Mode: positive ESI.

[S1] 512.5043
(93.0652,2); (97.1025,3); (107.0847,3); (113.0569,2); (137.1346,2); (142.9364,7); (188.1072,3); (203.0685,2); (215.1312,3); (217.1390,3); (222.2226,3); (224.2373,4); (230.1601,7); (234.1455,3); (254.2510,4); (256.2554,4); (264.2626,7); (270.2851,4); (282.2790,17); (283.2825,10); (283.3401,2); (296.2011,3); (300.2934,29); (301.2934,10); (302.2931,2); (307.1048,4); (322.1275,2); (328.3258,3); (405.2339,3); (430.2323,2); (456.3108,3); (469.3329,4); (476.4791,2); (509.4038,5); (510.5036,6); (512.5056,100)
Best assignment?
Best ion formula, uncertain: C32H66NO3+. Retention 12.5 min.

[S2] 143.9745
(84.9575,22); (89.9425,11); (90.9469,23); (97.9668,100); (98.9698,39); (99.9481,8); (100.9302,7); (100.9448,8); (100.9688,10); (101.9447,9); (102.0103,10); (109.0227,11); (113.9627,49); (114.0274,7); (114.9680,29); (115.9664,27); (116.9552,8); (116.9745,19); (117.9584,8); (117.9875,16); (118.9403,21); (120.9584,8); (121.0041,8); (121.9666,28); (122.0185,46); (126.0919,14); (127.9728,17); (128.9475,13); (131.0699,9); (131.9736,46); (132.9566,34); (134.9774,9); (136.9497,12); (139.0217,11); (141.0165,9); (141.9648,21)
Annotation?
Reads as inorganic or metal-containing ion. Confidence 0.65. Retention 15.0 min.

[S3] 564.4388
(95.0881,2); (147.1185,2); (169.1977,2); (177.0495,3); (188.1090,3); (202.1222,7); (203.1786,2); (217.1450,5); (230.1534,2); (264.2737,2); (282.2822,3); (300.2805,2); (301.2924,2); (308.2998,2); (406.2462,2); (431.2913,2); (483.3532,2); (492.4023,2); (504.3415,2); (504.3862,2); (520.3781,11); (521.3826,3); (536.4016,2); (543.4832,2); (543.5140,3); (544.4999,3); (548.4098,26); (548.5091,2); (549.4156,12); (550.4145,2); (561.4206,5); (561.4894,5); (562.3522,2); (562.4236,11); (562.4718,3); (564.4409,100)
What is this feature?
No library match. Formula candidates: C30H63NO6P+ (score 0.24, explains 49%). Retention 13.0 min.

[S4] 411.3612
(79.0530,2); (83.0844,2); (97.0641,8) "C6H9O+"; (98.0660,4); (105.0425,2); (109.0650,23) "C7H9O+"; (109.1017,5) "C8H13+"; (111.1157,2); (121.1005,3) "C9H13+"; (133.1030,3); (135.1130,3); (147.1135,4); (177.1287,3); (189.1637,2) "C14H21+"; (194.0587,2); (195.0671,2); (199.1289,3); (202.1754,2); (203.1759,2); (205.1945,2) "C15H25+"; (231.1852,3); (241.1879,2); (281.0309,2); (284.1811,2); (299.2451,3); (301.2915,2); (313.2510,5) "C22H33O+"; (358.1467,2); (363.3554,2); (367.8042,3); (373.2356,3); (391.2874,2); (396.3316,3); (409.3492,3); (409.3828,2); (411.3634,100) "C29H47O+ (precursor)"
Best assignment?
Best ion formula, uncertain: C29H47O+. A better scan would help confirm this. Confidence 0.82. Retention 13.1 min.
Ranked candidates for C29H46O [M+H]+: Stigmasta-4,22-dien-3-one, CCC(C=CC(C)C1CCC2C3CCC4=CC(=O)CCC4(C)C3CCC12C)C(C)C, p=13%; CC(C)=C(C)CCC(C)C1CCC2C3C(C)CC4=CC(=O)CCC4(C)C3CCC12C, p=5%; CCC(=CCC(C)C)C(C)C1CCC2C3CCC4=CC(=O)CCC4(C)C3CCC12C, p=5%; C=C(C)C(C)(C)CCC(C)C1CCC2C3CCC4=CC(=O)CCC4(C)C3CCC12C, p=3%; C=C(CCC(C)C1CCC2C3CCC4=CC(=O)CCC4(C)C3CCC12C)C(C)(C)C, p=3%; not listed, p=71%

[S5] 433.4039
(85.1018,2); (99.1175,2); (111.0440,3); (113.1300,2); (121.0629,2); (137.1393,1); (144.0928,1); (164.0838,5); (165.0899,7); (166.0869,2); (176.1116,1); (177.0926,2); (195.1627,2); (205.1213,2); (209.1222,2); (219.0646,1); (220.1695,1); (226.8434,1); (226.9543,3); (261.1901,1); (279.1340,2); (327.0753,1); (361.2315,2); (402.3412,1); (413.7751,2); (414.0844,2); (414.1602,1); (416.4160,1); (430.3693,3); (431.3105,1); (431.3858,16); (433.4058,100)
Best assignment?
Ion formula C29H53O2+; adduct and structure open. A better scan would help confirm this. Retention 13.6 min.

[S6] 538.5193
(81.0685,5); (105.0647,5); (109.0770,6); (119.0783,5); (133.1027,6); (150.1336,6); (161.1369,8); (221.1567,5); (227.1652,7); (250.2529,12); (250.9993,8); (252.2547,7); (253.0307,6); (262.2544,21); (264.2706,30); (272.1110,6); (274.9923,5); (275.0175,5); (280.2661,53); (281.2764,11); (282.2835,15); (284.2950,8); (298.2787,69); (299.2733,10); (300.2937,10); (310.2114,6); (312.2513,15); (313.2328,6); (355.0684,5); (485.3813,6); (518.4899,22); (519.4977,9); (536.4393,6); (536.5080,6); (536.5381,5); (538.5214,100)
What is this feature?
Ion formula C34H68NO3+; adduct and structure open. Retention 13.3 min.

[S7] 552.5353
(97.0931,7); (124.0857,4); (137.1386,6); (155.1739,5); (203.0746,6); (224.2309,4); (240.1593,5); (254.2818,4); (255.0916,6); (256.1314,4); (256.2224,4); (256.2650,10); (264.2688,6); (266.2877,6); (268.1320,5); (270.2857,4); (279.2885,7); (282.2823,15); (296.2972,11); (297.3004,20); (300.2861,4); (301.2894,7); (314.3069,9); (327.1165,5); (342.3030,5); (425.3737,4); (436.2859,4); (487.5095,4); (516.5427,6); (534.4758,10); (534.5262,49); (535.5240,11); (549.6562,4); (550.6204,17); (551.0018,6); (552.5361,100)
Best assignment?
Ion formula C35H70NO3+; adduct and structure open. Retention 14.4 min.

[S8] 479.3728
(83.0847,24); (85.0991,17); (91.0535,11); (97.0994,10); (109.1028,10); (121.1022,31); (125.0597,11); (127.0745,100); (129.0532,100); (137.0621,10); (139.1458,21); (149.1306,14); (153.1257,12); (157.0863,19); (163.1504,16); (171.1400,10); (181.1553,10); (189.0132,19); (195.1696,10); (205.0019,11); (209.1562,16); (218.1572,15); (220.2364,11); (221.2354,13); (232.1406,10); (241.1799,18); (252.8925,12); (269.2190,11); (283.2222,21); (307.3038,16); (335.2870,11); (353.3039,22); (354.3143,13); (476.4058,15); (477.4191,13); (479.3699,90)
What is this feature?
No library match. Formula: undetermined. By mass alone: 157.0863 C8H13O3+, 125.0597 C7H9O2+, 91.0535 C7H7+, 83.0847 C6H11+. Retention 12.0 min.

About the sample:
Species: Mus musculus
MS platform: maXis
Preparation in this study: Extracts of mouse samples analysed by LC-MS on a maXis qTOF; extraction solvent blanks included.
Dataset: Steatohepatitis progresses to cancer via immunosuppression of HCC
